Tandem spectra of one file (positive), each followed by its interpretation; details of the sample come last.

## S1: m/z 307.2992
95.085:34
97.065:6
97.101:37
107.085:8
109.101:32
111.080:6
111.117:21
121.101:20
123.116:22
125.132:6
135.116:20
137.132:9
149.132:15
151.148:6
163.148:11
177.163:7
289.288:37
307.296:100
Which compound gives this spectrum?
The ion is C21H39O+. (p = 1.00). tR 43.3 min.
Peak formulas, by exact mass: m/z 95.085 C7H11+; m/z 97.065 C6H9O+; m/z 97.101 C7H13+; m/z 107.085 C8H11+; m/z 109.101 C8H13+ (C13H26O lost); m/z 111.080 C7H11O+ (C14H28 lost); m/z 111.117 C8H15+ (C13H24O lost); m/z 121.101 C9H13+ (C12H26O lost); m/z 123.116 C9H15+ (C12H24O lost); m/z 125.132 C9H17+ (C12H22O lost); m/z 135.116 C10H15+ (C11H24O lost); m/z 137.132 C10H17+ (C11H22O lost); m/z 149.132 C11H17+ (C10H22O lost); m/z 151.148 C11H19+ (C10H20O lost); m/z 163.148 C12H19+ (C9H20O lost); m/z 177.163 C13H21+ (C8H18O lost); m/z 289.288 C21H37+ (H2O lost); m/z 307.296 C21H39O+ (precursor)

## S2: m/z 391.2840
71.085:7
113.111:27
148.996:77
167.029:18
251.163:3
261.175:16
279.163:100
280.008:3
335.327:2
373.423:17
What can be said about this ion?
Likely formula C24H38O4 ([M+H]+, ion C24H39O4+). Much of the strong signal is not assigned to this ion. tR 43.3 min.

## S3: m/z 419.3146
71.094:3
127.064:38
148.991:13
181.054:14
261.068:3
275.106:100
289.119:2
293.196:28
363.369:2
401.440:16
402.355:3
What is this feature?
The ion is C26H43O4+. This scan alone may not settle the call. Much of the strong signal is not assigned to this ion. tR 43.5 min.

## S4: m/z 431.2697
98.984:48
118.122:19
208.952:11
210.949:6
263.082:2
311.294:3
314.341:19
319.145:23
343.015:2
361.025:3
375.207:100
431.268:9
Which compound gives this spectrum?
Precursor loses C4H8 to 375.207. By mass alone: 118.122 C6H16NO+. No formula scored well. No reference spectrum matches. tR 43.8 min.

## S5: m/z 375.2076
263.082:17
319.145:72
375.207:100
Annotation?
Precursor loses C4H8 to 319.145. Candidate ion formulas, none certain: C22H32O3P+, score 0.13; C23H32ClO2+, score 0.08. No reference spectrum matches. tR 43.8 min.

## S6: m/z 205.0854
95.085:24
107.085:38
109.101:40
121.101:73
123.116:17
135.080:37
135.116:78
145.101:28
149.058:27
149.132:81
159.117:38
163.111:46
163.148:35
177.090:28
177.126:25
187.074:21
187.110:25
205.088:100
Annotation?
The ion is C12H13O3+. This scan alone may not settle the call. tR 43.8 min.

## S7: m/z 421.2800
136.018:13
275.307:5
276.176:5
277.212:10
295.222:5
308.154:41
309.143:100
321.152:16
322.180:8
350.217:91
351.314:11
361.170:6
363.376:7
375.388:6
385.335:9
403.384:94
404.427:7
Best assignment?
Ion formula probably C27H37N2O2+. This scan alone may not settle the call. tR 43.9 min.

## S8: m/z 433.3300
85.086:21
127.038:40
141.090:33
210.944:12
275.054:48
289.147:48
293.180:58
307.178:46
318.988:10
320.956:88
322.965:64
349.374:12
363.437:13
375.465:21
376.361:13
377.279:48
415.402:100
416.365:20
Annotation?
Ion formula probably C27H45O4+. Much of the strong signal is not assigned to this ion. tR 44.0 min.

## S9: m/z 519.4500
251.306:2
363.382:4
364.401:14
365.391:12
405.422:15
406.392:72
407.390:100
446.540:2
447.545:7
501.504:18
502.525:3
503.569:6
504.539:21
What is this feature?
Candidate ion formulas, none certain: C32H59N2O3+, score 0.38. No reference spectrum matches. tR 44.1 min.

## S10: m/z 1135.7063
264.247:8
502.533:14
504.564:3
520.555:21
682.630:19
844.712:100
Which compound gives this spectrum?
Likely formula C57H104N2O21 ([M+H-H2O]+, ion C57H103N2O20+). This scan alone may not settle the call. (p = 0.75). tR 44.1 min.
Structure candidates for C57H104N2O21 [M+H-H2O]+, most likely first: GM3 d18:1/16:0, CCCCCCCCCCCCCC=CC(O)C(COC1OC(CO)C(OC2OC(CO)C(O)C(OC3(C(=O)O)CC(O)C(NC(C)=O)C(C(O)C(O)CO)O3)C2O)C(O)C1O)NC(=O)CCCCCCCCCCCCCCC, p=0.21; not listed, p=0.79
Peak formulas, by exact mass: m/z 502.533 C35H68N+; m/z 682.630 C42H84NO5+

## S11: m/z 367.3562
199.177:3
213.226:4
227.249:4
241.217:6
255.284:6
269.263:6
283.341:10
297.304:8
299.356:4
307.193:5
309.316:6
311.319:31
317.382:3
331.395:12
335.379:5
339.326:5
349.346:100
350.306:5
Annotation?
A weak lead: FA 24:1, C24H46O2, [M+H]+. (p = 0.69). tR 44.1 min.
Peak formulas, by exact mass: m/z 241.217 C15H29O2+ (C9H18 lost); m/z 309.316 C21H41O+ (C3H6O lost); m/z 339.326 C22H43O2+ (C2H4 lost); m/z 349.346 C24H45O+ (H2O lost)

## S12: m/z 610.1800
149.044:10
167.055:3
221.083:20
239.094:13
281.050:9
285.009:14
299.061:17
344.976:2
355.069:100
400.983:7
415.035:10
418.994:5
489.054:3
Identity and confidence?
Reads as siloxane background ion. This scan alone may not settle the call. (p = 0.93). tR 44.2 min.

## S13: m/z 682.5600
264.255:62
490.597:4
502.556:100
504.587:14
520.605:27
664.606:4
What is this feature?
Reads as inorganic or metal-containing ion. (p = 0.80). tR 44.3 min.

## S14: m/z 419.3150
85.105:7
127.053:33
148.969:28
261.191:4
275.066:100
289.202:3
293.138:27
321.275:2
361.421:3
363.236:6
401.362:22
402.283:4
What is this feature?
The ion is C26H43O4+. This scan alone may not settle the call. Much of the strong signal is not assigned to this ion. tR 44.5 min.

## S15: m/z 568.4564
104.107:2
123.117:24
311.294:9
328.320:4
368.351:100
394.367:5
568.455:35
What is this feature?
Likely formula C33H61NO6 ([M+H]+, ion C33H62NO6+). (p = 0.82). tR 44.5 min.
Structure candidates for C33H61NO6 [M+H]+, most likely first: CCCCCCCCCCCCCCCCCC(=O)OCCN1C(C)(C)CC(OC(=O)CCC(=O)O)CC1(C)C (in silico), p=0.21; not listed, p=0.79
Peak formulas, by exact mass: m/z 123.117 C9H15+; m/z 311.294 C20H39O2+; m/z 328.320 C20H42NO2+; m/z 368.351 C23H46NO2+; m/z 394.367 C25H48NO2+ (C8H14O4 lost); m/z 568.455 C33H62NO6+ (precursor)

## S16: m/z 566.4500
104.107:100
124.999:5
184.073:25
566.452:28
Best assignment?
Ion formula probably C30H65NO6P+. This scan alone may not settle the call. (p = 0.55). tR 44.6 min.
Peak formulas, by exact mass: m/z 104.107 C5H14NO+; m/z 124.999 C2H6O4P+; m/z 184.073 C5H15NO4P+; m/z 566.452 C30H65NO6P+ (precursor)

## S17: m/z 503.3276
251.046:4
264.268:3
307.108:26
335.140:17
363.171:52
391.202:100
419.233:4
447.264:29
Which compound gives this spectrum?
[M+H]+ of C30H47O4P; a weak lead is bis(2,4-ditert-butylphenyl) ethyl phosphate, CCOP(=O)(Oc1ccc(C(C)(C)C)cc1C(C)(C)C)Oc1ccc(C(C)(C)C)cc1C(C)(C)C or something close to it. Likely class: Organic phosphoric acids and derivatives. (p = 0.51). tR 44.7 min.
Structure candidates for C30H47O4P [M+H]+, most likely first: bis(2,4-ditert-butylphenyl) ethyl phosphate, CCOP(=O)(Oc1ccc(C(C)(C)C)cc1C(C)(C)C)Oc1ccc(C(C)(C)C)cc1C(C)(C)C, p=0.39; not listed, p=0.61
Peak formulas, by exact mass: m/z 251.046 C12H12O4P+; m/z 307.108 C16H20O4P+ (C14H28 lost); m/z 335.140 C18H24O4P+ (C12H24 lost); m/z 363.171 C20H28O4P+ (C10H20 lost); m/z 391.202 C22H32O4P+ (C8H16 lost); m/z 447.264 C26H40O4P+ (C4H8 lost)

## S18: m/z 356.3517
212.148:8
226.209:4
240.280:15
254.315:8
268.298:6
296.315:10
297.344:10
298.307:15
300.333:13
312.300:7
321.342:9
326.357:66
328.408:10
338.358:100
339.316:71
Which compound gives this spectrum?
The ion is C22H46NO2+. tR 44.7 min.

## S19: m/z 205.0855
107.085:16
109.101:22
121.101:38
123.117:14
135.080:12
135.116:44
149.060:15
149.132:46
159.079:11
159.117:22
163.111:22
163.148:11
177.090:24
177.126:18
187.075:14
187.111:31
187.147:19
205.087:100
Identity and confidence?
The ion is C12H13O3+. tR 44.7 min.

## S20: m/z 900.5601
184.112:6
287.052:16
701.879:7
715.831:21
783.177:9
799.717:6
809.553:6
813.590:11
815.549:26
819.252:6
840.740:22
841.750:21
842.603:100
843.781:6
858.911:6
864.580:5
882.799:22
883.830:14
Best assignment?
Ion formula probably C47H83NO13P+. This ion alone may not settle the call. Much of the strong signal is not assigned to this ion. tR 44.8 min.

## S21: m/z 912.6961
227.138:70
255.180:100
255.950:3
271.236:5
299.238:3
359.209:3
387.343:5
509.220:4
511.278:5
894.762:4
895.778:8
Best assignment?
Ion formula probably C48H98NO14+. This scan alone may not settle the call. Much of the strong signal is not assigned to this ion. tR 44.9 min.

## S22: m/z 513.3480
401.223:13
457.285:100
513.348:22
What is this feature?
Ion formula probably C32H50O3P+. (p = 0.72). tR 44.9 min.
Structure candidates for C32H49O3P [M+H]+, most likely first: CC(C)COp1oc2c(C(C)(C)C)cc(C(C)(C)C)cc2c2cc(C(C)(C)C)cc(C(C)(C)C)c2o1, p=0.12; CCCCOp1oc2c(C(C)(C)C)cc(C(C)(C)C)cc2c2cc(C(C)(C)C)cc(C(C)(C)C)c2o1 (in silico), p=0.08; CC(C)COp1oc2c(CC(C)C)cc(CC(C)C)cc2c2cc(CC(C)C)cc(CC(C)C)c2o1, p=0.04; not listed, p=0.76
Peak formulas, by exact mass: m/z 401.223 C24H34O3P+ (C8H16 lost); m/z 457.285 C28H42O3P+ (C4H8 lost); m/z 513.348 C32H50O3P+ (precursor)

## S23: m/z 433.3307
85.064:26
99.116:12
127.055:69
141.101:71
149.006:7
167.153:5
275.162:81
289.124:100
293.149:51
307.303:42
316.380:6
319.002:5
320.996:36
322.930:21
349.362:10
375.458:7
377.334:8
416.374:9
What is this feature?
Ion formula probably C27H45O4+. Much of the strong signal is not assigned to this ion. tR 45.0 min.

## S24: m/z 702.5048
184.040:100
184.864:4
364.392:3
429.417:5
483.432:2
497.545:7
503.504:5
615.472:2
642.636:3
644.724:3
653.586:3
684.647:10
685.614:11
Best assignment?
Ion formula probably C38H73NO8P+. tR 45.1 min.

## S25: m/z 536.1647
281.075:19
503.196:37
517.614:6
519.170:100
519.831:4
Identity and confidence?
Reads as siloxane background ion. This scan alone may not settle the call. (p = 0.93). tR 45.2 min.

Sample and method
Source: Homo sapiens
Instrument: LTQ Orbitrap Velos
This injection: treatment: mock infection (control); method: lipidomics LC-MS/MS, HSST3 column, positive mode; material: primary lung fibroblasts; time: 48 h
Data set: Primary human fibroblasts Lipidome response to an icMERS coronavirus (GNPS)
